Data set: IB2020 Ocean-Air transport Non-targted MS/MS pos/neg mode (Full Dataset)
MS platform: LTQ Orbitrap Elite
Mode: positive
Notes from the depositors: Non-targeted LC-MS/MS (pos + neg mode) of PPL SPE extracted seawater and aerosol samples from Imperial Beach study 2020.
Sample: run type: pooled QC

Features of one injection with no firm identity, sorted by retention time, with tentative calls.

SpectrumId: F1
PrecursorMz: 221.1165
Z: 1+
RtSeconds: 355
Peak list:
65.0343/185
96.0154/189
147.1153/202 = C11H15+ loss of C2H2O3
161.0586/209 = C10H9O2+ loss of C3H8O
161.0954/599 = C11H13O+ loss of C2H4O2
165.0537/3833 = C9H9O3+ loss of C4H8
175.0739/199 = C11H11O2+ loss of C2H6O
175.1111/555 = C12H15O+ loss of CH2O2
179.1052/2542 = C11H15O2+ loss of C2H2O
193.0856/278 = C11H13O3+ loss of C2H4
193.1217/366 = C12H17O2+ loss of CO
203.0694/447
203.1045/1069 = C13H15O2+ loss of H2O
221.1149/10000 = C13H17O3+ (precursor)
Result: Ion C13H17O3+, likely [M+H]+ of C13H16O3; structure open. (p = 0.80)

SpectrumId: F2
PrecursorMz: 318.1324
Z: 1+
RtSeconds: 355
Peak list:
91.9549/241
129.9245/213
163.0988/776 = C10H13NO+•
252.2586/228
272.0896/2391 = C15H14NO4+ loss of C2H6O
290.1004/6772 = C15H16NO5+ loss of C2H4
318.1312/10000 = C17H20NO5+ (precursor)
Result: Ion C17H20NO5+, likely [M+H]+ of C17H19NO5; structure open. (p = 0.85)

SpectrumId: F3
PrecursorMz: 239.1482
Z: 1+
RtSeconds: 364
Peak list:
70.0498/354
83.9507/353
89.0589/10000 = C4H9O2+ loss of C6H14O4
101.8649/354
101.9278/365
107.0699/806 = C4H11O3+ loss of C6H12O3
133.0849/5942 = C6H13O3+ loss of C4H10O3
177.1113/960 = C8H17O4+ loss of C2H6O2
179.0698/719
186.8176/378
221.1175/776
239.1461/2000 = C10H23O6+ (precursor)
Result: Tentatively pentaethylene glycol, OCCOCCOCCOCCOCCO (C10H22O6, [M+H]+). (p = 0.60).
Candidates for C10H22O6 [M+H]+, with the chance of each: 60% pentaethylene glycol, OCCOCCOCCOCCOCCO; 40% something else

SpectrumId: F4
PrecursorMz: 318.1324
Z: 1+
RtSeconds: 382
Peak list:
58.9255/296
78.9340/305
146.9158/286
200.0559/298
202.0664/437
205.2468/285
244.9510/452
261.7998/327
272.0903/2341 = C15H14NO4+ loss of C2H6O
288.9716/320
290.1005/10000 = C15H16NO5+ loss of C2H4
318.1312/3450 = C17H20NO5+ (precursor)
Result: Tentative composition C17H20NO5+. This scan alone may not settle the call. (p = 0.69)

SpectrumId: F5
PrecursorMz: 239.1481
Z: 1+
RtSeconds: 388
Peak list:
57.9258/326
70.0550/328
80.9610/315
82.0903/369
89.0589/10000 = C4H9O2+ loss of C6H14O4
95.9950/383
107.0695/861 = C4H11O3+ loss of C6H12O3
133.0850/7441 = C6H13O3+ loss of C4H10O3
136.1654/358
151.0963/498 = C6H15O4+ loss of C4H8O2
177.1105/731 = C8H17O4+ loss of C2H6O2
179.1052/565
181.2249/349
193.1217/715
202.0343/319
211.1116/417
211.1452/327
221.1154/736
239.1452/2198 = C10H23O6+ (precursor)
Result: Tentative composition C10H23O6+. This spectrum alone may not be enough to confirm it. (p = 0.67).
Candidates for C10H22O6 [M+H]+, with the chance of each: 56% pentaethylene glycol, OCCOCCOCCOCCOCCO; 44% something else

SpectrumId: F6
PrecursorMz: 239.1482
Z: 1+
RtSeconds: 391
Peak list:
51.0330/284
52.9054/307
53.9381/294
54.9119/285
89.0590/10000 = C4H9O2+ loss of C6H14O4
100.1353/260
107.0691/629 = C4H11O3+ loss of C6H12O3
115.9767/286
133.0851/6943 = C6H13O3+ loss of C4H10O3
151.0951/585 = C6H15O4+ loss of C4H8O2
158.0459/295
161.0951/296
177.1109/722 = C8H17O4+ loss of C2H6O2
204.8365/276
205.9568/334
217.8142/282
221.1146/551
239.1446/2003 = C10H23O6+ (precursor)
Result: Tentatively pentaethylene glycol, OCCOCCOCCOCCOCCO (C10H22O6, [M+H]+). Likely class: Organooxygen compounds. (p = 0.60).
Candidates for C10H22O6 [M+H]+, with the chance of each: 60% pentaethylene glycol, OCCOCCOCCOCCOCCO; 40% something else

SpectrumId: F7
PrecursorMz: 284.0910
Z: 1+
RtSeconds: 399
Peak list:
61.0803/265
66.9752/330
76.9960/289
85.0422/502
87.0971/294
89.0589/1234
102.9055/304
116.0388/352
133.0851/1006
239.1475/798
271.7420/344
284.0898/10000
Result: Tentative composition C16H14NO4+.

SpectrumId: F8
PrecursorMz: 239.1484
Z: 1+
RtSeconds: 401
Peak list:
81.0433/391
89.0590/10000 = C4H9O2+ loss of C6H14O4
92.9930/405
102.1197/452
107.0700/991 = C4H11O3+ loss of C6H12O3
130.0859/445
133.0852/7563 = C6H13O3+ loss of C4H10O3
151.0965/931
177.1124/720
179.0697/647
193.1212/643
195.1230/475
203.0050/422
203.1073/523
207.1005/424
207.9924/430
221.1173/650
221.1530/436
239.1475/2554 = C10H23O6+ (precursor)
Result: Tentative composition C10H23O6+. Possibly formed in the source. (p = 0.78)

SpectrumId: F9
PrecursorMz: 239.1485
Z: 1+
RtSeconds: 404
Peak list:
69.9953/295
89.0589/10000 = C4H9O2+ loss of C6H14O4
100.9652/319
107.0699/322
116.0822/371
133.0849/6738 = C6H13O3+ loss of C4H10O3
133.8654/379
146.0714/353
151.0956/779 = C6H15O4+ loss of C4H8O2
152.8538/328
177.1111/609 = C8H17O4+ loss of C2H6O2
179.1056/367
185.0390/334
193.0841/323
193.1209/643
239.1449/2397 = C10H23O6+ (precursor)
Result: Tentatively pentaethylene glycol, OCCOCCOCCOCCOCCO (C10H22O6, [M+H]+). (p = 0.60).
Candidates for C10H22O6 [M+H]+, with the chance of each: 60% pentaethylene glycol, OCCOCCOCCOCCOCCO; 40% something else

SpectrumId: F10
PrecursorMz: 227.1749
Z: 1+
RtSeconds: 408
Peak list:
57.9582/90
68.0735/102
68.9628/78
77.0051/81
82.1033/96
96.0799/158 = C6H10N+ loss of C6H13NO2
100.1110/684 = C6H14N+ loss of C6H9NO2
102.8537/77
114.0906/377 = C6H12NO+ loss of C6H11NO
118.9191/89
125.0948/127 = C8H13O+ loss of C4H10N2O
145.0323/87
192.0789/83
209.1156/122
209.1632/2080 = C12H21N2O+ loss of H2O
213.1866/96
227.1739/10000 = C12H23N2O2+ (precursor)
Result: Ion C12H23N2O2+, likely [M+H]+ of C12H22N2O2; structure open. (p = 0.90).
Candidates for C12H22N2O2 [M+H]+, with the chance of each: 24% 1,8-diazacyclotetradeca-7,14-diene-7,14-diol, OC1=NCCCCCC(O)=NCCCCC1; 11% 1,8-diazacyclotetradecane-2,7-dione, O=C1CCCCC(=O)NCCCCCCN1; 6% 6-(3,4,5,6-tetrahydro-2H-azepin-7-ylamino)hexanoic acid, O=C(O)CCCCCNC1=NCCCCC1; 59% something else

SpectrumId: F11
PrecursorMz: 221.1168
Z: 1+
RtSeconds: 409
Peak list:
95.9772/229
105.0688/218 = C8H9+ loss of C5H8O3
133.0993/381 = C10H13+ loss of C3H4O3
146.8192/245
149.8350/219
161.0575/263
161.0942/553 = C11H13O+ loss of C2H4O2
161.1308/285
165.0535/3516 = C9H9O3+ loss of C4H8
167.9776/206
175.1103/790 = C12H15O+ loss of CH2O2
179.1055/3269 = C11H15O2+ loss of C2H2O
179.8777/213
193.1213/453 = C12H17O2+ loss of CO
203.0692/366
203.1044/1186 = C13H15O2+ loss of H2O
221.1146/10000 = C13H17O3+ (precursor)
Result: Ion C13H17O3+, likely [M+H]+ of C13H16O3; structure open. (p = 0.79)

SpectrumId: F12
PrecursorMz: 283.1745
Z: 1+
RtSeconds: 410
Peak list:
52.9732/484
63.0150/560
89.0589/10000 = C4H9O2+ loss of C8H18O5
98.0506/578
107.0694/1139 = C4H11O3+ loss of C8H16O4
133.0848/7310 = C6H13O3+ loss of C6H14O4
168.9061/558
177.1107/1451 = C8H17O4+ loss of C4H10O3
209.8867/597
274.0669/544
Result: Likely Hexaethylene glycol, OCCOCCOCCOCCOCCOCCO or a close isomer (C12H26O7, [M+H]+). Likely class: Organooxygen compounds. (p = 0.80).
Candidates for C12H26O7 [M+H]+, with the chance of each: 41% Hexaethylene glycol, OCCOCCOCCOCCOCCOCCO; 59% something else

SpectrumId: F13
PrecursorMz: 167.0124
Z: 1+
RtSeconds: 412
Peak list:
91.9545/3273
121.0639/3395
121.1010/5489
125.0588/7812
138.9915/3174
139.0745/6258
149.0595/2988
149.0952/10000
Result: Likely inorganic or metal-containing ion. This scan alone may not settle the call. (p = 0.77)

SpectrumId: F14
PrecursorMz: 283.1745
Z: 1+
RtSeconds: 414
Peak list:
63.0841/527
66.8808/526
89.0590/10000 = C4H9O2+ loss of C8H18O5
90.9402/497
116.9681/550
133.0850/7505 = C6H13O3+ loss of C6H14O4
177.1121/1576
178.0371/536
252.7961/477
283.1711/3811 = C12H27O7+ (precursor)
Result: Likely Hexaethylene glycol, OCCOCCOCCOCCOCCOCCO or a close isomer (C12H26O7, [M+H]+). Likely class: Organooxygen compounds. (p = 0.80).
Candidates for C12H26O7 [M+H]+, with the chance of each: 41% Hexaethylene glycol, OCCOCCOCCOCCOCCOCCO; 59% something else

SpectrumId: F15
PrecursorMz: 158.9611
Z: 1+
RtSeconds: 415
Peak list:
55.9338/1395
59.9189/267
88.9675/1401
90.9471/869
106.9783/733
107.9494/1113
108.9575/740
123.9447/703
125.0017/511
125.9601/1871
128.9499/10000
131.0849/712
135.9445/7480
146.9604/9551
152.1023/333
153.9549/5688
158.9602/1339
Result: Likely inorganic or metal-containing ion. (p = 0.80)

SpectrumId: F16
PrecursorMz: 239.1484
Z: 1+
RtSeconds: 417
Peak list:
81.0626/566
86.0829/383
89.0589/10000 = C4H9O2+ loss of C6H14O4
101.8963/392
107.0700/797 = C4H11O3+ loss of C6H12O3
133.0850/7402 = C6H13O3+ loss of C4H10O3
135.1572/330
138.0388/320
148.1636/358
148.8928/330
151.0957/678 = C6H15O4+ loss of C4H8O2
175.9292/327
177.1119/676 = C8H17O4+ loss of C2H6O2
179.0674/381
179.1051/431
182.8348/355
185.0952/528
193.1007/405
193.1217/545
195.1221/622 = C8H19O5+ loss of C2H4O
207.0999/551
239.1448/2815 = C10H23O6+ (precursor)
Result: [M+H]+ of C10H22O6; a weak lead is pentaethylene glycol, OCCOCCOCCOCCOCCO or something close to it. This scan alone may not settle the call. (p = 0.54).
Candidates for C10H22O6 [M+H]+, with the chance of each: 39% pentaethylene glycol, OCCOCCOCCOCCOCCO; 61% something else
